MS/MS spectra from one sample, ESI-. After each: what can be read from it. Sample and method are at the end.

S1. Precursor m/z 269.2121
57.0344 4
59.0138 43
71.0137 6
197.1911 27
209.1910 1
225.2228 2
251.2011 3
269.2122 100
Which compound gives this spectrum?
[M-H]- of C16H30O3; probably 5-Oxohexadecanoic acid, CCCCCCCCCCCC(=O)CCCC(=O)O or a near isomer. Likely class: Fatty Acyls. Confidence 0.70. Energy setting: 27.5.
Peaks: 57.0344: C3H5O-; 59.0138: C2H3O2-; 71.0137: C3H3O2-; 197.1911: C13H25O-; 225.2228: C15H29O-; 251.2011: C16H27O2-; 269.2122: C16H29O3- (precursor)
Candidates for C16H30O3 [M-H]-, with the chance of each: 5-Oxohexadecanoic acid, CCCCCCCCCCCC(=O)CCCC(=O)O 0.70; something else 0.30

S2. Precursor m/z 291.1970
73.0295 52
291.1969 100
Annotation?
Best ion formula, uncertain: C18H27O3-. Confidence 0.76. Energy setting: 27.5.
Peaks: 73.0295: C3H5O2-; 291.1969: C18H27O3- (precursor)

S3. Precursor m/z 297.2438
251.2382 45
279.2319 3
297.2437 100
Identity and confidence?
The ion is C18H33O3-. Confidence 1.00. Energy setting: 27.5.
Peaks: 251.2382: C17H31O-; 279.2319: C18H31O2-; 297.2437: C18H33O3- (precursor)

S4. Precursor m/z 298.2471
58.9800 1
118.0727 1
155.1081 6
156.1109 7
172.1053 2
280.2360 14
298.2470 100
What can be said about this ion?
Mass differences fit H2O to 280.2360. Formula: undetermined. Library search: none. Energy setting: 27.5.

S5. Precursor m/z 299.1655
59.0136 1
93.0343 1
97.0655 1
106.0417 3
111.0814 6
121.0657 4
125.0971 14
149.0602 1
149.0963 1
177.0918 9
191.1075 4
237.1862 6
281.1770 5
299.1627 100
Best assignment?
Ranked ion formulas (unconfirmed): C19H23O3-, score 0.87. The first would be C19H24O3 as [M-H]-. If C19H23O3-: peaks explained: 191.1075 C12H15O2-, 177.0918 C11H13O2-, 149.0963 C10H13O-, 149.0602 C9H9O2-, 125.0971 C8H13O-, 121.0657 C8H9O-, 111.0814 C7H11O-, 97.0655 C6H9O-, 93.0343 C6H5O-, 59.0136 C2H3O2-. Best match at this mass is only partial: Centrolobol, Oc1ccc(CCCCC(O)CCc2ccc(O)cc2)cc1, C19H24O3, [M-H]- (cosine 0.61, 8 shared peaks). Energy setting: 27.5.

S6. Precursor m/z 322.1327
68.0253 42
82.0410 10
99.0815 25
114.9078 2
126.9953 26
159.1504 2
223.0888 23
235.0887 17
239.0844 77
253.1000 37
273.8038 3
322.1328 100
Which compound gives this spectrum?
[M-H]- of C16H22ClN3O2; a weak lead is CC(C)(CO)C(O)(CCc1ccc(Cl)cc1)Cn1cncn1 or something close to it. Confidence 0.65. Energy setting: 27.5.
Peaks: 82.0410: C3H4N3-; 99.0815: C6H11O-; 126.9953: C6H4ClO-; 239.0844: C13H16ClO2-; 253.1000: C14H18ClO2-; 322.1328: C16H21ClN3O2- (precursor)

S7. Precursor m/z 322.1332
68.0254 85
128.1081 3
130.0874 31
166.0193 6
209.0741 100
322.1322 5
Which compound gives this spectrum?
Fragments with one fitting formula: 130.0874 C6H12NO2-, 68.0254 C2H2N3-. Ranked ion formulas (unconfirmed): C16H21ClN3O2-, score 0.15. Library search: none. Energy setting: 27.5.

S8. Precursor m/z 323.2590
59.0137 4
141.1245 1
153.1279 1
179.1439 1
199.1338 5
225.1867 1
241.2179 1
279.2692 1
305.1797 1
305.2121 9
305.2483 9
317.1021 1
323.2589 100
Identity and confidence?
The ion is C20H35O3-. Confidence 1.00. Energy setting: 27.5.
Peaks: 59.0137: C2H3O2-; 153.1279: C10H17O-; 179.1439: C12H19O-; 199.1338: C11H19O3-; 225.1867: C14H25O2-; 241.2179: C15H29O2-; 279.2692: C19H35O-; 305.2483: C20H33O2-; 323.2589: C20H35O3- (precursor)

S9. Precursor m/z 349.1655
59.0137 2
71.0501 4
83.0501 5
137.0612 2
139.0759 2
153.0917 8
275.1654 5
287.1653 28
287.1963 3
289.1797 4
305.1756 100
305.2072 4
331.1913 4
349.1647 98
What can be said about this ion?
C19H25O6-; most likely C19H26O6 as [M-H]-. No structure assigned. Confidence 0.82. Energy setting: 27.5.
Peaks: 83.0501: C5H7O-; 153.0917: C9H13O2-; 275.1654: C17H23O3-; 287.1653: C18H23O3-; 305.1756: C18H25O4-; 349.1647: C19H25O6- (precursor)

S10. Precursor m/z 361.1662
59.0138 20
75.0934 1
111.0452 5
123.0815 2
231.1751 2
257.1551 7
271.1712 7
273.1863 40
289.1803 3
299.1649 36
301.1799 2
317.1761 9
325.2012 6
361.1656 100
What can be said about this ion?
Best ion formula, uncertain: C20H25O6-. Confidence 0.83. Energy setting: 27.5.
Peaks: 59.0138: C2H3O2-; 111.0452: C6H7O2-; 231.1751: C16H23O-; 257.1551: C17H21O2-; 271.1712: C18H23O2-; 273.1863: C18H25O2-; 289.1803: C18H25O3-; 299.1649: C19H23O3-; 317.1761: C19H25O4-; 361.1656: C20H25O6- (precursor)

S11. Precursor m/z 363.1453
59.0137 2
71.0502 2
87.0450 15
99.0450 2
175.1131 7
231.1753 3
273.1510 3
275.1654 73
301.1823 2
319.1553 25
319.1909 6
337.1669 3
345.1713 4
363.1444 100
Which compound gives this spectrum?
Best ion formula, uncertain: C19H23O7-. Confidence 0.82. Energy setting: 27.5.
Peaks: 87.0450: C4H7O2-; 175.1131: C12H15O-; 231.1753: C16H23O-; 273.1510: C17H21O3-; 275.1654: C17H23O3-; 319.1553: C18H23O5-; 363.1444: C19H23O7- (precursor)

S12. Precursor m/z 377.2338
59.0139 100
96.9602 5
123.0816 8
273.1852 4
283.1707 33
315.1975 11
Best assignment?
Best ion formula, uncertain: C22H33O5-. Confidence 0.84. Energy setting: 27.5.
Peaks: 59.0139: C2H3O2-; 123.0816: C8H11O-; 283.1707: C19H23O2-; 315.1975: C20H27O3-

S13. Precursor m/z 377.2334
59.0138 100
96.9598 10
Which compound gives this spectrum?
C22H33O5-; most likely C22H34O5 as [M-H]-. No structure assigned. Confidence 0.77. Energy setting: 27.5.
Peaks: 59.0138: C2H3O2-

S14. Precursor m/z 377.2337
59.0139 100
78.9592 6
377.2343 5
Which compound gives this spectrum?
C22H33O5-; most likely C22H34O5 as [M-H]-. No structure assigned. Confidence 0.88. Energy setting: 27.5.
Peaks: 59.0139: C2H3O2-; 377.2343: C22H33O5- (precursor)

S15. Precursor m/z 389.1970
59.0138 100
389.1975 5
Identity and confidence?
Best ion formula, uncertain: C22H29O6-. Confidence 0.71. Energy setting: 27.5.
Peaks: 59.0138: C2H3O2-; 389.1975: C22H29O6- (precursor)

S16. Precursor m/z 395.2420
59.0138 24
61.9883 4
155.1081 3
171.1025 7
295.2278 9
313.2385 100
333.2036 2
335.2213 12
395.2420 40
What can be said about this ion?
Mass differences fit C2H4O2 to 335.2213. Fragments with one fitting formula: 59.0138 C2H3O2-. Ranked ion formulas (unconfirmed): C22H35O6-, score 0.31. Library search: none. Energy setting: 27.5.

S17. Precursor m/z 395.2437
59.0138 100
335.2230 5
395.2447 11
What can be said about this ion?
C22H35O6-; most likely C22H36O6 as [M-H]-. No structure assigned. Confidence 0.89. Energy setting: 27.5.
Peaks: 59.0138: C2H3O2-; 335.2230: C20H31O4-; 395.2447: C22H35O6- (precursor)

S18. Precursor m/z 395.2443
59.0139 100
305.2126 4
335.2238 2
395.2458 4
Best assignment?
Best ion formula, uncertain: C22H35O6-. Confidence 0.83. Energy setting: 27.5.
Peaks: 59.0139: C2H3O2-; 305.2126: C19H29O3-; 395.2458: C22H35O6- (precursor)

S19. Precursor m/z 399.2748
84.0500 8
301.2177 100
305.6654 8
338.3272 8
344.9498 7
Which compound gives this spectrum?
A weak lead: MG 18:2, C21H38O4, [M+HCOO]-. Confidence 0.52. Energy setting: 27.5.
Peaks: 301.2177: C20H29O2-

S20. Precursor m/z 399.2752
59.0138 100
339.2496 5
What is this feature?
C22H39O6-; most likely C22H40O6 as [M-H]-. No structure assigned. Confidence 0.89. Energy setting: 27.5.
Peaks: 59.0138: C2H3O2-

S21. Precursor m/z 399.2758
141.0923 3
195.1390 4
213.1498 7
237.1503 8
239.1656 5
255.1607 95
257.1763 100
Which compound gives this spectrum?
C22H39O6-; most likely C22H40O6 as [M-H]-. No structure assigned. Confidence 0.77. Energy setting: 27.5.
Peaks: 195.1390: C12H19O2-; 213.1498: C12H21O3-; 237.1503: C14H21O3-; 239.1656: C14H23O3-; 255.1607: C14H23O4-; 257.1763: C14H25O4-

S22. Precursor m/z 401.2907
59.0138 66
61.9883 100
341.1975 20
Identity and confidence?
Best ion formula, uncertain: C22H41O6-. Some main peaks are unassigned, so the spectrum may be mixed. Energy setting: 27.5.

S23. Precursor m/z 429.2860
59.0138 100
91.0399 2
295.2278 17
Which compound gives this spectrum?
Best ion formula, uncertain: C23H41O7-. Confidence 0.67. Energy setting: 27.5.
Peaks: 59.0138: C2H3O2-; 295.2278: C18H31O3-

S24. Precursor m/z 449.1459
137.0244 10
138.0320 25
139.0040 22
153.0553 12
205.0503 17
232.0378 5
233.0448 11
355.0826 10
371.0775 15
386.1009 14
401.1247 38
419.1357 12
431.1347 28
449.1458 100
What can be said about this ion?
Best ion formula, uncertain: C22H25O10-. Confidence 0.84. Energy setting: 27.5.
Peaks: 137.0244: C7H5O3-; 138.0320: C7H6O3-•; 153.0553: C8H9O3-; 205.0503: C11H9O4-; 232.0378: C12H8O5-•; 233.0448: C12H9O5-; 355.0826: C19H15O7-; 371.0775: C19H15O8-; 386.1009: C20H18O8-•; 401.1247: C21H21O8-; 419.1357: C21H23O9-; 431.1347: C22H23O9-; 449.1458: C22H25O10- (precursor)

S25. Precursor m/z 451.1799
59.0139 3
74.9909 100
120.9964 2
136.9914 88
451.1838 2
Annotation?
Ranked ion formulas (unconfirmed): C23H31O7S-, score 0.35. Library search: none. Energy setting: 27.5.

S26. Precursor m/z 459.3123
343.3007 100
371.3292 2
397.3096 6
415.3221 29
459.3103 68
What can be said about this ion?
Mass differences fit CO2 to 415.3221. Ranked ion formulas (unconfirmed): C28H43O5-, score 0.32. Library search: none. Energy setting: 27.5.

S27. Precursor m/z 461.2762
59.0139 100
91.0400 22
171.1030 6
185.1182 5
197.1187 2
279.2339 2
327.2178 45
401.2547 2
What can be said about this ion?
Best ion formula, uncertain: C23H41O9-. Confidence 0.75. Energy setting: 27.5.
Peaks: 59.0139: C2H3O2-; 91.0400: C3H7O3-; 171.1030: C9H15O3-; 185.1182: C10H17O3-; 327.2178: C18H31O5-

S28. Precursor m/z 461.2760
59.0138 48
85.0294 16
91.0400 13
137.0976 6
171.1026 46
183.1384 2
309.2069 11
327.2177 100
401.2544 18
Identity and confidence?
Best ion formula, uncertain: C23H41O9-. Confidence 0.75. Energy setting: 27.5.
Peaks: 59.0138: C2H3O2-; 85.0294: C4H5O2-; 91.0400: C3H7O3-; 137.0976: C9H13O-; 171.1026: C9H15O3-; 309.2069: C18H29O4-; 327.2177: C18H31O5-; 401.2544: C21H37O7-

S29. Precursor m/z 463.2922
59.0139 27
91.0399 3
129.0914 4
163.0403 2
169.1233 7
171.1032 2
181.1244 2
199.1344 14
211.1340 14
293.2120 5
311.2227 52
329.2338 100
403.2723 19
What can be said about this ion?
A weak lead: MG 18:1;O3, C21H40O7, [M+CH3COO]-. Confidence 0.51. Energy setting: 27.5.
Peaks: 59.0139: C2H3O2-; 169.1233: C10H17O2-; 199.1344: C11H19O3-; 211.1340: C12H19O3-; 311.2227: C18H31O4-; 329.2338: C18H33O5-

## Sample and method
Source given for the study: Oryza sativa
Acquired on: Q Exactive
Title: Reference metabolome of Oryza sativa, several tissues, redundant spectra removed
